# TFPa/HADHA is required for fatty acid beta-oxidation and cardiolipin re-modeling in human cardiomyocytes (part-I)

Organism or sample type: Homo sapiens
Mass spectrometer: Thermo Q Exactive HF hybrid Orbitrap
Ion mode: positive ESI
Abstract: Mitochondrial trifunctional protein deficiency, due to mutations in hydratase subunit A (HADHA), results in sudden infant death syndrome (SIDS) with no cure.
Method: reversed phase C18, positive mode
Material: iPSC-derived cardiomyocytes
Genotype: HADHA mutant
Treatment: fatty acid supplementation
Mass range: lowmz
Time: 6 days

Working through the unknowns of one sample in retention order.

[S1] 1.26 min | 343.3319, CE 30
# MAJOR (20-100%)
245.226, 263.236, 280.264 [C18H34NO+ (loss of C2H9NO)], 298.274 [C18H36NO2+ (loss of C2H7N)], 299.258
# MODERATE (5-20%)
80.948, 81.070 [C6H9+], 83.086 [C6H11+], 95.085 [C7H11+], 96.925, 97.101 [C7H13+], 109.101 [C8H13+], 148.945, 155.144 [C10H19O+], 173.118, 219.007, 281.248
-> Best ion formula, uncertain: C20H43N2O2+. This scan alone may not settle the call.

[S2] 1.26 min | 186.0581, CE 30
# MAJOR (20-100%)
186.058 [C8H12NO2S+ (precursor)]
# MODERATE (5-20%)
106.065 [C7H8N+ (loss of CH4O2S)]
# MINOR (0-5%)
93.057 [C6H7N+•], 168.047 [C8H10NOS+ (loss of H2O)]
-> Best ion formula, uncertain: C8H12NO2S+. The call may need more than this one scan.

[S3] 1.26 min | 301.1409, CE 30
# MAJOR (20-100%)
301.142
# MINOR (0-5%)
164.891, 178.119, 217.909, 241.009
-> Composition C16H22NaO4+; not identified further. This ion alone may not settle the call.

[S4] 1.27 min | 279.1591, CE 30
# MAJOR (20-100%)
149.023 [C8H5O3+]
# MINOR (0-5%)
80.948
-> C16H23O4+; most likely C16H22O4 as [M+H]+. No structure assigned.
Structure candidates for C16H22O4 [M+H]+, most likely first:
- Dibutyl phthalate, CCCCOC(=O)c1ccccc1C(=O)OCCCC, p=0.38
- Octyl hydrogen phthalate, CCCCCCCCOC(=O)c1ccccc1C(=O)O, p=0.03
- Diisobutyl phthalate, CC(C)COC(=O)c1ccccc1C(=O)OCC(C)C, p=0.03
- none of these, p=0.56

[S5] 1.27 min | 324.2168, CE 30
# MAJOR (20-100%)
149.023 [C8H5O3+], 205.086
-> C18H30NO4+; most likely C18H26O4 as [M+NH4]+. No structure assigned.
Structure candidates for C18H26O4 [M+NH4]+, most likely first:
- 1-O-butyl 2-O-hexyl benzene-1,2-dicarboxylate, CCCCCCOC(=O)c1ccccc1C(=O)OCCCC, p=0.12
- none of these, p=0.88

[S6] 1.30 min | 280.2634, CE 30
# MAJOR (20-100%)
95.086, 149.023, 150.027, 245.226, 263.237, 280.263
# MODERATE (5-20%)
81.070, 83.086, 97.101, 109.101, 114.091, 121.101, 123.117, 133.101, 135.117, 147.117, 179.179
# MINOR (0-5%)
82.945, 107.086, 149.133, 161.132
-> Best ion formula, uncertain: C18H34NO+. Much of the strong signal is not assigned to this ion. The spectrum may be mixed.

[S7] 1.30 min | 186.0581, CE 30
# MAJOR (20-100%)
186.058 [C8H12NO2S+ (precursor)]
# MODERATE (5-20%)
106.065 [C7H8N+ (loss of CH4O2S)]
# MINOR (0-5%)
93.057 [C6H7N+•], 168.048 [C8H10NOS+ (loss of H2O)]
-> Best ion formula, uncertain: C8H12NO2S+. The call may need more than this one scan.

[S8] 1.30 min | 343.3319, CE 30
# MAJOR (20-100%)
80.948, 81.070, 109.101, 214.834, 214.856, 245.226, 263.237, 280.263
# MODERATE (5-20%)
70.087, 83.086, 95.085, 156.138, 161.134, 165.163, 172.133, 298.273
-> Best ion formula, uncertain: C20H43N2O2+.
